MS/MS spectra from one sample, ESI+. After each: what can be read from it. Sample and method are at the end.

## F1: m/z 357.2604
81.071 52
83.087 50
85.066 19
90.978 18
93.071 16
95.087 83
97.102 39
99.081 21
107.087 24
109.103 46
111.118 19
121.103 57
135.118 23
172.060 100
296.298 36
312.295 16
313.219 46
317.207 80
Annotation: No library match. No confident formula. Small ions: 135.118 C10H15+, 99.081 C6H11O+. RT = 5.2 min

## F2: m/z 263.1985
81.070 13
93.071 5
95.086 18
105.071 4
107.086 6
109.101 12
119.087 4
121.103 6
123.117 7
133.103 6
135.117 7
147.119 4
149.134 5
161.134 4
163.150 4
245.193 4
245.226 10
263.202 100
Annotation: Ion formula probably C17H27O2+. RT = 5.2 min.
Annotated peaks: 263.202 = C17H27O2+ precursor | 135.117 = C10H15+ | 123.117 = C9H15+ | 119.087 = C9H11+ | 109.101 = C8H13+ | 107.086 = C8H11+ | 105.071 = C8H9+ | 95.086 = C7H11+ | 81.070 = C6H9+

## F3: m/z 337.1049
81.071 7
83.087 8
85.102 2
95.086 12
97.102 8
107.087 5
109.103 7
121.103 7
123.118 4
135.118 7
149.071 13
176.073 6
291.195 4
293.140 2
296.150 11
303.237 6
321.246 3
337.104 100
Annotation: Ion formula probably C18H18NaO5+. RT = 5.3 min

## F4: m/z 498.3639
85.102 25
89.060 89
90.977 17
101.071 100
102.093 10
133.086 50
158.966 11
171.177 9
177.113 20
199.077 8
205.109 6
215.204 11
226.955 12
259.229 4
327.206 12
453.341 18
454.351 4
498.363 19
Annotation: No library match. No confident formula. Small ions: 101.071 C4H9N2O+, 89.060 C4H9O2+, 85.102 C6H13+. Commonly read as 89.060 (polyethylene glycol unit), though other structures fit. RT = 5.3 min

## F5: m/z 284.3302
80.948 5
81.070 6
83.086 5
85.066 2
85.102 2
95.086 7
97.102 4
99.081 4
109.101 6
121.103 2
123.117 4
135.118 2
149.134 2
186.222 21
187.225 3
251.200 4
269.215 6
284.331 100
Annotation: Ion formula probably C19H42N+. This scan alone may not settle the call. RT = 5.3 min

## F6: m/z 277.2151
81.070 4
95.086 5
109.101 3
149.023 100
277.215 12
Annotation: Ion formula C18H29O2+; adduct and structure open. Much of the strong signal is not assigned to this ion. RT = 5.3 min

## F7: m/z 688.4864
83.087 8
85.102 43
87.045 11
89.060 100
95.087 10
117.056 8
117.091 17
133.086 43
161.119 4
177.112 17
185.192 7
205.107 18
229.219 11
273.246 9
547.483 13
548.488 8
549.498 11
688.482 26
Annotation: Ion C33H70NO13+, likely [M+NH4]+ of C33H66O13; structure open. RT = 5.3 min.
Annotated peaks: 688.482 = C33H70NO13+ precursor | 548.488 = C31H66NO6+ | 205.107 = C9H17O5+ | 177.112 = C8H17O4+ | 133.086 = C6H13O3+ | 117.091 = C6H13O2+ | 89.060 = C4H9O2+ | 85.102 = C6H13+
Possible structures for C33H66O13 [M+NH4]+ (probability): CCCCCCCCCCOCCOCCOCCOCCOCCOCCOCCOCCOCCOCCOCCC(=O)O (34%) | CCCCCCCCCCOCCOCCOCCOCCOCCOCCOCCOCCOCCOCCOCC(=O)OC (13%) | not listed (53%)

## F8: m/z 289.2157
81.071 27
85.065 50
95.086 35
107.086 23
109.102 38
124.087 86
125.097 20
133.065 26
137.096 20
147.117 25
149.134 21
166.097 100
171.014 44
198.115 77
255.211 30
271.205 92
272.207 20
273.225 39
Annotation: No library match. No confident formula. Neutral losses: H2O to 271.205. Small ions: 147.117 C11H15+, 125.097 C8H13O+, 109.102 C8H13+, 107.086 C8H11+, 95.086 C7H11+, 85.065 C5H9O+, 81.071 C6H9+. RT = 5.3 min

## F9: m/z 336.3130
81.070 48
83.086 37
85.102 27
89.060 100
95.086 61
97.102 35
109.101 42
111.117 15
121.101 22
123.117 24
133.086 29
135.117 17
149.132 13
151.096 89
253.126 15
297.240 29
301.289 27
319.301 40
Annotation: Likely Triethylene Glycol Monododecyl Ether, CCCCCCCCCCCCOCCOCCOCCO or a close isomer (C18H38O4, [M+NH4]+). RT = 5.5 min.
Annotated peaks: 151.096 = C6H15O4+ | 149.132 = C11H17+ | 135.117 = C10H15+ | 123.117 = C9H15+ | 121.101 = C9H13+ | 111.117 = C8H15+ | 109.101 = C8H13+ | 97.102 = C7H13+ | 95.086 = C7H11+ | 85.102 = C6H13+ | 83.086 = C6H11+ | 81.070 = C6H9+
Possible structures for C18H38O4 [M+NH4]+ (probability): Triethylene Glycol Monododecyl Ether, CCCCCCCCCCCCOCCOCCOCCO (76%) | 2-[2-[2-(3-methylundecoxy)ethoxy]ethoxy]ethanol, CCCCCCCCC(C)CCOCCOCCOCCO (3%) | not listed (21%)

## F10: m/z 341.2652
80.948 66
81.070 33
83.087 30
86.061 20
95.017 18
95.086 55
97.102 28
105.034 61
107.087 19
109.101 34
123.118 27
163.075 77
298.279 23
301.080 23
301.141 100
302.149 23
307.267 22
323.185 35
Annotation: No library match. No confident formula. Small ions: 109.101 C8H13+, 95.086 C7H11+, 81.070 C6H9+. RT = 5.5 min

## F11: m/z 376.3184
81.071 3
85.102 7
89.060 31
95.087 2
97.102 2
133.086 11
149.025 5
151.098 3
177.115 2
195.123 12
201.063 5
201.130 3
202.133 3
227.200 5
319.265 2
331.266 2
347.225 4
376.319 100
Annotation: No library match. No confident formula. Small ions: 89.060 C4H9O2+, 85.102 C6H13+. Commonly read as 89.060 (polyethylene glycol unit), though other structures fit. RT = 5.5 min

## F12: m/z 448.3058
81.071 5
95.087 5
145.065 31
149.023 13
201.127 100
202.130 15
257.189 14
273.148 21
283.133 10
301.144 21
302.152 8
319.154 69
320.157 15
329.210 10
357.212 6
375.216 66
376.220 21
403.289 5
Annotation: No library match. Ranked ion formulas (unconfirmed): C26H42NO5+ (58% of fragment height). Assuming C26H42NO5+: peaks explained: 375.216 C22H31O5+, 319.154 C18H23O5+, 273.148 C17H21O3+, 257.189 C18H25O+, 201.127 C14H17O+, 149.023 C8H5O3+, 145.065 C10H9O+. RT = 5.6 min

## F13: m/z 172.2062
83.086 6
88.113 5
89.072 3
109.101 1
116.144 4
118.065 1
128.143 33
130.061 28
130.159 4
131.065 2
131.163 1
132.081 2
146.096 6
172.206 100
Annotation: Ion formula probably C11H26N+. The call may need more than this one scan. RT = 5.6 min.
Annotated peaks: 172.206 = C11H26N+ precursor | 130.159 = C8H20N+ | 128.143 = C8H18N+ | 116.144 = C7H18N+ | 88.113 = C5H14N+ | 83.086 = C6H11+

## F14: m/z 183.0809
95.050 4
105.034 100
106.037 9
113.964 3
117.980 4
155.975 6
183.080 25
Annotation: [M+H]+ of C13H10O, probably Benzophenone, O=C(c1ccccc1)c1ccccc1. Likely class: Benzene and substituted derivatives. RT = 5.6 min.
Annotated peaks: 183.080 = C13H11O+ precursor | 105.034 = C7H5O+ benzoyl
Possible structures for C13H10O [M+H]+ (probability): Benzophenone, O=C(c1ccccc1)c1ccccc1 (78%) | not listed (22%)

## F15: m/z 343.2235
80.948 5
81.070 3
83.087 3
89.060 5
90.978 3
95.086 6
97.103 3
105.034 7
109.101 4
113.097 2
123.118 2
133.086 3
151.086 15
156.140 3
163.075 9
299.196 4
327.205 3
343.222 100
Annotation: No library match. Ranked ion formulas (unconfirmed): C17H31N2O5+ (59% of fragment height). Small ions: 109.101 C8H13+, 95.086 C7H11+, 89.060 C4H9O2+, 81.070 C6H9+. Commonly read as 89.060 (polyethylene glycol unit), though other structures fit. RT = 5.6 min

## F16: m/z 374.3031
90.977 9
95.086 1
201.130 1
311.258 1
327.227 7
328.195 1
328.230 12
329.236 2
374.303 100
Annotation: Ion formula C22H41NNaO2+; adduct and structure open. This ion alone may not settle the call. RT = 5.6 min

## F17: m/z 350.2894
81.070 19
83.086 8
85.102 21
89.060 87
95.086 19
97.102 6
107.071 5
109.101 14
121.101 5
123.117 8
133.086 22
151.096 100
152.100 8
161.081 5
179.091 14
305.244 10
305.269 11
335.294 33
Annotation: Ion C18H40NO5+, likely [M+NH4]+ of C18H36O5; structure open. This scan alone may not settle the call. RT = 5.6 min.
Annotated peaks: 305.269 = C17H37O4+ | 179.091 = C7H15O5+ | 161.081 = C7H13O4+ | 151.096 = C6H15O4+ | 123.117 = C9H15+ | 121.101 = C9H13+ | 109.101 = C8H13+ | 107.071 = C4H11O3+ | 97.102 = C7H13+ | 95.086 = C7H11+ | 85.102 = C6H13+ | 83.086 = C6H11+ | 81.070 = C6H9+
Possible structures for C18H36O5 [M+NH4]+ (probability): CCCCCCCCCCCOCCOCCOCCOC=O (in silico) (14%) | not listed (86%)

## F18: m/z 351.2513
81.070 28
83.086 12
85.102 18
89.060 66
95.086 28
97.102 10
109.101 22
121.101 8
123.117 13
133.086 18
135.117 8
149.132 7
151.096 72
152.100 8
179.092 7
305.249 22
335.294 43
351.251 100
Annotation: Ion C19H36NaO4+, likely [M+Na]+ of C19H36O4; structure open. RT = 5.6 min.
Annotated peaks: 351.251 = C19H36NaO4+ precursor | 151.096 = C6H15O4+ | 149.132 = C11H17+ | 135.117 = C10H15+ | 123.117 = C9H15+ | 121.101 = C9H13+ | 109.101 = C8H13+ | 97.102 = C7H13+ | 95.086 = C7H11+ | 85.102 = C6H13+ | 83.086 = C6H11+ | 81.070 = C6H9+

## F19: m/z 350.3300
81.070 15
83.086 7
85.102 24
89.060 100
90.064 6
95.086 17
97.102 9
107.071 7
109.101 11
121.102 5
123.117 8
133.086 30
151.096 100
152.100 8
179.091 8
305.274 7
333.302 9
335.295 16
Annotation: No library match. No confident formula. Small ions: 123.117 C9H15+, 121.102 C9H13+, 109.101 C8H13+, 107.071 C4H11O3+, 97.102 C7H13+, 95.086 C7H11+, 89.060 C4H9O2+, 85.102 C6H13+, 83.086 C6H11+, 81.070 C6H9+. Commonly read as 89.060 (polyethylene glycol unit), though other structures fit. RT = 5.6 min

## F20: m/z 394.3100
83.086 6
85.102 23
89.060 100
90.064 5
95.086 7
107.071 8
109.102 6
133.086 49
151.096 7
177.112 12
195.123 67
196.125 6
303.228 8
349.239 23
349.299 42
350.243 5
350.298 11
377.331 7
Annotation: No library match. No confident formula. Small ions: 109.102 C8H13+, 107.071 C4H11O3+, 95.086 C7H11+, 89.060 C4H9O2+, 85.102 C6H13+, 83.086 C6H11+. Commonly read as 89.060 (polyethylene glycol unit), though other structures fit. RT = 5.7 min

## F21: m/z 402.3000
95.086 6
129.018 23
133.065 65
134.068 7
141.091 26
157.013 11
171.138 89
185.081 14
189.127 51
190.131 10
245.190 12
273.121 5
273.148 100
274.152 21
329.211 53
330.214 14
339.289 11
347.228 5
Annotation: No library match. Ranked ion formulas (unconfirmed): C25H40NO3+ (64% of fragment height). The first would be C25H39NO3 as [M+H]+. Assuming C25H40NO3+: fragments: 329.211 C21H29O3+, 273.148 C17H21O3+, 245.190 C17H25O+, 189.127 C13H17O+, 171.138 C10H19O2+, 141.091 C8H13O2+, 133.065 C9H9O+, 95.086 C7H11+. RT = 5.7 min

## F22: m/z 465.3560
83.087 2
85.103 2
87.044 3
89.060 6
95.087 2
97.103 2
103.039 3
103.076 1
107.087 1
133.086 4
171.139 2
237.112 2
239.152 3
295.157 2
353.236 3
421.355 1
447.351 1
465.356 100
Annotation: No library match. No confident formula. Small ions: 133.086 C6H13O3+, 103.076 C5H11O2+, 103.039 C4H7O3+, 89.060 C4H9O2+, 87.044 C4H7O2+. Commonly read as 133.086 (polyethylene glycol unit), 89.060 (polyethylene glycol unit), though other structures fit. RT = 5.7 min

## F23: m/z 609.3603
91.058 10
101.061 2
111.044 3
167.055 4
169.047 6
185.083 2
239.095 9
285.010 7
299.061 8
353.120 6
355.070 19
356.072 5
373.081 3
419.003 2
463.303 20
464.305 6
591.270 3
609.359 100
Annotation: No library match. No confident formula. Neutral losses: C6H10O4 to 463.303. Small ions: 111.044 C6H7O2+. RT = 5.7 min

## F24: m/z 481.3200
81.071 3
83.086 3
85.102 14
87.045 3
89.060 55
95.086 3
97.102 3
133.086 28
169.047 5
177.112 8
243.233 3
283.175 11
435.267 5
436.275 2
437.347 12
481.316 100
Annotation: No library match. Ranked ion formulas (unconfirmed): C24H49O7S+ (85% of fragment height). Small ions: 97.102 C7H13+, 95.086 C7H11+, 89.060 C4H9O2+, 87.045 C4H7O2+, 85.102 C6H13+, 83.086 C6H11+, 81.071 C6H9+. Commonly read as 89.060 (polyethylene glycol unit), though other structures fit. RT = 5.7 min

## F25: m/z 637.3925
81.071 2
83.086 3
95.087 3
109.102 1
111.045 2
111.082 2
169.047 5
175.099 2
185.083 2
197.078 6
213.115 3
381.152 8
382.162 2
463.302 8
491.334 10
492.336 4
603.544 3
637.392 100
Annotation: Ion formula probably C33H58NaO10+. RT = 5.7 min.
Annotated peaks: 637.392 = C33H58NaO10+ precursor | 491.334 = C27H48NaO6+ | 463.302 = C25H44NaO6+ | 382.162 = C17H27NaO8+• | 381.152 = C17H26NaO8+ | 197.078 = C8H14NaO4+ | 169.047 = C6H10NaO4+ | 111.082 = C7H11O+ | 109.102 = C8H13+ | 95.087 = C7H11+ | 83.086 = C6H11+ | 81.071 = C6H9+

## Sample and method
Mass spectrometer: Q Exactive
Sample: run type: blank
Data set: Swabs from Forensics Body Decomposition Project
Keywords: Corpse, Swab, Decomposition
